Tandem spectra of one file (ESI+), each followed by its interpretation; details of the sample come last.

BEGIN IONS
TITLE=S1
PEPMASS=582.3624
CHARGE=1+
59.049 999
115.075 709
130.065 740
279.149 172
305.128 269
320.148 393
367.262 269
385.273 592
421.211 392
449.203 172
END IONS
Ion formula C31H52NO9+; adduct and structure open. This scan alone may not settle the call. (p = 0.92). Elutes at 4.9 min.

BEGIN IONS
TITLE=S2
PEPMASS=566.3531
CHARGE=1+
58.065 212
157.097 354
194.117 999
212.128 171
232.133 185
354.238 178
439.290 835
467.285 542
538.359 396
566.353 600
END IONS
Mass differences fit CO to 538.359. Main product ions: 538.359 C27H48N5O6+, 467.285 C23H39N4O6+, 439.290 C22H39N4O5+, 194.117 C11H16NO2+. Tentatively CCC1OC(=O)CCNC(=O)C(C)N(C)C(=O)C(C(C)C)N(C)C(=O)C(C(C)CC)NC(=O)C2CCCN2C1=O or a related isomer (C28H47N5O7, [M+H]+). Class: Peptidomimetics. (p = 0.52). Elutes at 4.9 min.

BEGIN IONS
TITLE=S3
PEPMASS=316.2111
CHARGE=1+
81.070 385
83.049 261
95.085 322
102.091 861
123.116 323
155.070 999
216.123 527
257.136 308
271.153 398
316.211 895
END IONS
Mass differences fit C2H7N to 271.153. Main product ions: 155.070 C8H11O3+, 102.091 C5H12NO+. Best ion formula, uncertain: C16H30NO5+. (p = 0.83). Elutes at 5.0 min.

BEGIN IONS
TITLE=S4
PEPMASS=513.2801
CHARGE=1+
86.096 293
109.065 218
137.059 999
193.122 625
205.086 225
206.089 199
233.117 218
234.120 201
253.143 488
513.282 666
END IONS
Tentative formulas, best first: C25H41N2O9+ (93% of fragment height). If C25H41N2O9+: fragment formulas: 253.143 C14H21O4+, 193.122 C12H17O2+, 137.059 C8H9O2+, 86.096 C5H12N+. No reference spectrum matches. Elutes at 5.0 min.

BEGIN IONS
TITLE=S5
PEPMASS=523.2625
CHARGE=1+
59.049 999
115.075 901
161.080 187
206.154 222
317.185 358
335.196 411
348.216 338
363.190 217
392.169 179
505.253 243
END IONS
Mass differences fit H2O to 505.253. Fragments with one fitting formula: 161.080 C7H13O4+, 115.075 C6H11O2+, 59.049 C3H7O+. Tentative formulas, best first: C26H39N2O9+ (96% of fragment height). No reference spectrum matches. Elutes at 5.0 min.

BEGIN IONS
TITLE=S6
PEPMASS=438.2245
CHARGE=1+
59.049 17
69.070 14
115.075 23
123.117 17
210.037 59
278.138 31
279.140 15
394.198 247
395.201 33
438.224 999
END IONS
C24H33NNaO5+; most likely C24H33NO5 as [M+Na]+. No structure assigned. This scan alone may not settle the call. (p = 0.87). Elutes at 5.0 min.

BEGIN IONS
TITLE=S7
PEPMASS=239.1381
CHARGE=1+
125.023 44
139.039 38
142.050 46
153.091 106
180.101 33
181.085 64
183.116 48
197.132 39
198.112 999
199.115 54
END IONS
Main product ions: 198.112 C10H16NO3+, 181.085 C10H13O3+, 153.091 C9H13O2+, 142.050 C6H8NO3+. Best ion formula, uncertain: C12H19N2O3+. (p = 0.87). Elutes at 5.0 min.

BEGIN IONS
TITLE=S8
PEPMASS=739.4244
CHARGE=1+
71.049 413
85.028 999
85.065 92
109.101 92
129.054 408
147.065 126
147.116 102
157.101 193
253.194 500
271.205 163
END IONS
Peaks explained: 271.205 C19H27O+, 253.194 C19H25+, 157.101 C12H13+, 129.054 C6H9O3+, 85.028 C4H5O2+, 71.049 C4H7O+. Tentatively CC1OC(OC2C(OC3CCC4(C)C(=CCC5C4CCC4(C)C5CC5OC6(CCC(CO)CO6)C(C)C54)C3)OC(CO)C(O)C2O)C(O)C(O)C1O or a related isomer (C39H62O13, [M+H]+). Class: Steroids and steroid derivatives. (p = 0.52). Elutes at 5.1 min.

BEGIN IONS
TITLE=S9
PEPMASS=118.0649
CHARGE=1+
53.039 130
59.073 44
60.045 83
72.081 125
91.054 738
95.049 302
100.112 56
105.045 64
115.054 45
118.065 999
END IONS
Mass differences fit HCN to 91.054. Ion formula C8H8N+; adduct and structure open. This scan alone may not settle the call. (p = 0.96). Elutes at 5.1 min.

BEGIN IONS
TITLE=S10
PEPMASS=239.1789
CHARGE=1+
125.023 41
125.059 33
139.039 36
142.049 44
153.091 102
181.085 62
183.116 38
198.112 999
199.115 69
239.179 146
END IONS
Best ion formula, uncertain: C18H23+. The call may need more than this one scan. Much of the strong signal is not assigned to this ion. Elutes at 5.1 min.

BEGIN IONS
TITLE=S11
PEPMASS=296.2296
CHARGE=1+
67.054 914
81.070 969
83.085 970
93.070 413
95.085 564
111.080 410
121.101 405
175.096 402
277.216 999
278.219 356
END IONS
Ion formula C18H31O3+; adduct and structure open. The selected precursor is its M+1 isotope peak. (p = 0.98). Elutes at 5.1 min.

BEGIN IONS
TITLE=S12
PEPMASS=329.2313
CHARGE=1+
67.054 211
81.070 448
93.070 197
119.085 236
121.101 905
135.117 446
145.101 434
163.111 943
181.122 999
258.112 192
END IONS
Tentatively the lipid FA 18:2;O3 (C18H32O5, [M+H]+). This scan alone may not settle the call. (p = 0.68). Elutes at 5.1 min.

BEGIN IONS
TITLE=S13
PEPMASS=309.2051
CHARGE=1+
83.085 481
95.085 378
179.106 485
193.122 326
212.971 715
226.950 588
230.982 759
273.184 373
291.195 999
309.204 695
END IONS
Mass differences fit H2O to 291.195, 2 H2O to 273.184. Fragment formulas: 291.195 C18H27O3+, 179.106 C11H15O2+, 83.085 C6H11+. Tentatively the lipid FA 18:4;O2 (C18H28O4, [M+H]+). (p = 0.55). Elutes at 5.1 min.

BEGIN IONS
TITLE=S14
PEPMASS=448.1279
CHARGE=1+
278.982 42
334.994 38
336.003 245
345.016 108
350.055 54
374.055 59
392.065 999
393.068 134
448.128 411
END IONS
Reads as metal adduct ion. (p = 0.50). Elutes at 5.1 min.

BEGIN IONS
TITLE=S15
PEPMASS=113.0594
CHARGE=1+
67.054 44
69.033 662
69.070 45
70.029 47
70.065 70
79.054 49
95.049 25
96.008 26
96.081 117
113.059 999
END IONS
Fragments with one fitting formula: 79.054 C6H7+, 70.029 C3H4NO+, 69.033 C4H5O+. No confident formula. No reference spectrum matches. Elutes at 5.2 min.

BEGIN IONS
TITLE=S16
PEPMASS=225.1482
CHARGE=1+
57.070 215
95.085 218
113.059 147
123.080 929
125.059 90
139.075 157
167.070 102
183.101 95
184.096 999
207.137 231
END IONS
Mass differences fit H2O to 207.137. Main product ions: 207.137 C13H19O2+, 123.080 C8H11O+. C13H21O3+; most likely C13H20O3 as [M+H]+. No structure assigned. (p = 0.94). Elutes at 5.2 min.

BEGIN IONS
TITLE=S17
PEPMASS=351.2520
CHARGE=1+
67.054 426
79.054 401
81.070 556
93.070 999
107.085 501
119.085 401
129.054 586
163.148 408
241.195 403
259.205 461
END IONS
Peaks explained: 129.054 C6H9O3+, 93.070 C7H9+. C21H35O4+; most likely C21H34O4 as [M+H]+. No structure assigned. (p = 0.90). Elutes at 5.2 min.

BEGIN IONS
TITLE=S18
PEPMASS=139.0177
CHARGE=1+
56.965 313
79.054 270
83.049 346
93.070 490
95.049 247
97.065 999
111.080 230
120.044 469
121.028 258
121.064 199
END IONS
Reads as calcium adduct ion (CaC4H7N2O+). This scan alone may not settle the call. (p = 0.77). Elutes at 5.2 min.

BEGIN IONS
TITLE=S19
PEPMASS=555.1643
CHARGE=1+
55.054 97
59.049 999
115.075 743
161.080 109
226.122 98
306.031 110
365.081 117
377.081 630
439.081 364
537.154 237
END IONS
Mass differences fit H2O to 537.154. Fragments with one fitting formula: 161.080 C7H13O4+, 115.075 C6H11O2+, 59.049 C3H7O+. No confident formula. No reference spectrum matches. Elutes at 5.2 min.

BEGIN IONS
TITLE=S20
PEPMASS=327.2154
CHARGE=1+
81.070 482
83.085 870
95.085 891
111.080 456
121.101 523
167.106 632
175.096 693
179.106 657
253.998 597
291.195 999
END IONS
Mass differences fit 2 H2O to 291.195. Fragments with one fitting formula: 121.101 C9H13+, 95.085 C7H11+, 83.085 C6H11+. No confident formula. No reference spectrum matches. Elutes at 5.2 min.

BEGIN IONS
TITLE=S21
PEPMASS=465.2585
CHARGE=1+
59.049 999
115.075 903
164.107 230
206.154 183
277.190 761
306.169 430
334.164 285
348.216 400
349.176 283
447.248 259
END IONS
Mass differences fit H2O to 447.248. Assigned ions: 348.216 C20H30NO4+, 334.164 C18H24NO5+, 306.169 C17H24NO4+, 277.190 C16H25N2O2+, 115.075 C6H11O2+, 59.049 C3H7O+. Best ion formula, uncertain: C24H37N2O7+. (p = 0.83). Elutes at 5.2 min.

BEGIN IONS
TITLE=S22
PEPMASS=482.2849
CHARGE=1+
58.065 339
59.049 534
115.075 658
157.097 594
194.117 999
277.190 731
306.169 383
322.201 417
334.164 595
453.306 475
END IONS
Best ion formula, uncertain: C24H40N3O7+. This ion alone may not settle the call. (p = 0.76). Elutes at 5.2 min.

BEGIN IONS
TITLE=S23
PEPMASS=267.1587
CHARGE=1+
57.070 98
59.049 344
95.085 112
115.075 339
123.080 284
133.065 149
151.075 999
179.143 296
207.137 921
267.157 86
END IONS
Mass differences fit C2H4O2 to 207.137. Fragment formulas: 207.137 C13H19O2+, 151.075 C9H11O2+, 115.075 C6H11O2+, 59.049 C3H7O+. C15H23O4+; most likely C15H22O4 as [M+H]+. No structure assigned. (p = 0.84). Elutes at 5.3 min.

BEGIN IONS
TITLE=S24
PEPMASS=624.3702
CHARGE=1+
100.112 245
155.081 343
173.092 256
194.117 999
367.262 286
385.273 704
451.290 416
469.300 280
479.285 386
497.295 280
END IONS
Fragments with one fitting formula: 173.092 C7H13N2O3+, 155.081 C7H11N2O2+, 100.112 C6H14N+. Tentative formulas, best first: C29H50N7O8+ (96% of fragment height). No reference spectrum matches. Elutes at 5.3 min.

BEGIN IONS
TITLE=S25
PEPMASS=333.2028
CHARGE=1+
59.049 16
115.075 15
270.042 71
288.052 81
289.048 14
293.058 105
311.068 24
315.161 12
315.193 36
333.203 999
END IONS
Mass differences fit H2O to 315.193. Fragments: 315.193 C18H28NaO3+, 115.075 C6H11O2+, 59.049 C3H7O+. Best ion formula, uncertain: C18H30NaO4+. Elutes at 5.4 min.

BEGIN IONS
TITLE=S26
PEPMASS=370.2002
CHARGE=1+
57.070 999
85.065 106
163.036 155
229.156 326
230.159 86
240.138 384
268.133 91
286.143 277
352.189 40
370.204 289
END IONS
Main product ions: 240.138 C16H18NO+, 57.070 C4H9+. Best ion formula, uncertain: C22H28NO4+. (p = 0.69). Elutes at 5.4 min.

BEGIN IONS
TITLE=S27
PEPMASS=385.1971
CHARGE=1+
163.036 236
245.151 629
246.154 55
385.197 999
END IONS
Fragment formulas: 245.151 C14H22NaO2+, 163.036 C7H8NaO3+. C21H30NaO5+; most likely C21H30O5 as [M+Na]+. No structure assigned. (p = 0.72). Elutes at 5.4 min.
Structure candidates for C21H30O5 [M+Na]+, most likely first: Talarolutin A, CC1CC(=O)C2=C(O1)OC1(C)CCC3C(C)(C)C(O)CC(=O)C3(C)C1C2 0.06; CC1CC(=O)C2=C(O1)OC1(C)CCC3(O)C(C)(C)CCC(=O)C3(C)C1C2 0.04; other 0.90

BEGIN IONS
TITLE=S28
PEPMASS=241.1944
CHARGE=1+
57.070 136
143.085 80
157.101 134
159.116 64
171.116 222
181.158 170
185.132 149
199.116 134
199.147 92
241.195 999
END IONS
Mass differences fit C3H6 to 199.147, C4H8 to 185.132. Best ion formula, uncertain: C18H25+. (p = 0.81). Elutes at 5.4 min.
Structure candidates for C18H24 [M+H]+, most likely first: C=C1C=C2CCCC3CC=CC4(C1C4(C)C)C23C 0.14; other 0.86

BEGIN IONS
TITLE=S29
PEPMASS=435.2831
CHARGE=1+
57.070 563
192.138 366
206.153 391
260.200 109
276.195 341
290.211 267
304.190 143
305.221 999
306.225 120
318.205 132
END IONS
Best ion formula, uncertain: C24H39N2O5+. This scan alone may not settle the call. (p = 0.50). Elutes at 5.4 min.

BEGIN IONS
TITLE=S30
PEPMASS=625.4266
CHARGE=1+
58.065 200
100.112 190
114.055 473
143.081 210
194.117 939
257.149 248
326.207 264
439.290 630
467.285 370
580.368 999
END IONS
Mass differences fit C2H7N to 580.368. Best ion formula, uncertain: C31H57N6O7+. This ion alone may not settle the call. (p = 0.55). Elutes at 5.4 min.

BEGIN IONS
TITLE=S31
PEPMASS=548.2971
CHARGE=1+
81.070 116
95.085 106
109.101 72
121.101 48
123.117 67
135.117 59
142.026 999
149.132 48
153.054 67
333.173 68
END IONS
Fragments: 153.054 C8H9O3+, 142.026 C2H9NO4P+, 123.117 C9H15+, 109.101 C8H13+, 95.085 C7H11+, 81.070 C6H9+. [M+H]+ of C26H46NO9P; best candidate, uncertain: AKML D, CC1CCCC=CCCCCCCCCC(O)C(O)C2OC2C(OP(=O)(O)OCCN)CC=CC(=O)O1. (p = 0.67). Elutes at 5.5 min.
Structure candidates for C26H46NO9P [M+H]+, most likely first: AKML D, CC1CCCC=CCCCCCCCCC(O)C(O)C2OC2C(OP(=O)(O)OCCN)CC=CC(=O)O1 0.67; other 0.33

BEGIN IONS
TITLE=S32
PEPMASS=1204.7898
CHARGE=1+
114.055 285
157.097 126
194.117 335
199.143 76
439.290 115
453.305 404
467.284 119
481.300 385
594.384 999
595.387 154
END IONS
C60H106N11O14+; most likely C30H51N5O7 as [2M+NH4]+. No structure assigned. This ion alone may not settle the call. (p = 0.74). Elutes at 5.5 min.

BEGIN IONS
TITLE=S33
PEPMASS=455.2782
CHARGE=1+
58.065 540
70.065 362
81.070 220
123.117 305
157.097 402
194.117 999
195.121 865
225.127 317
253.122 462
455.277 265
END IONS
Fragments with one fitting formula: 157.097 C7H13N2O2+, 70.065 C4H8N+, 58.065 C3H8N+. Often a marker: 70.065 (proline immonium); isomers are possible. No confident formula. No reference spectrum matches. Elutes at 5.5 min.

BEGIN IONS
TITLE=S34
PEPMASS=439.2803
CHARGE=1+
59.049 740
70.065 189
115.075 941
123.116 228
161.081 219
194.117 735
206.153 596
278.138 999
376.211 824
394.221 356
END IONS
Fragments with one fitting formula: 123.116 C9H15+, 115.075 C6H11O2+, 59.049 C3H7O+. Tentative formulas, best first: C23H39N2O6+ (93% of fragment height). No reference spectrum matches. Elutes at 5.6 min.

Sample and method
Species: Alternaria
Acquired on: Q Exactive
Preparation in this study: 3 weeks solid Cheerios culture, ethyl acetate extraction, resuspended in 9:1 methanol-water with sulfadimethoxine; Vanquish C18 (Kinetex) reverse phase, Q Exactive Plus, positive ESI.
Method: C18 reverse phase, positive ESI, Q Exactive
Time: 3 weeks
Material: fungal culture extract
Extract: ethyl acetate
Title: Chemical and Genetic Fungal Diversity
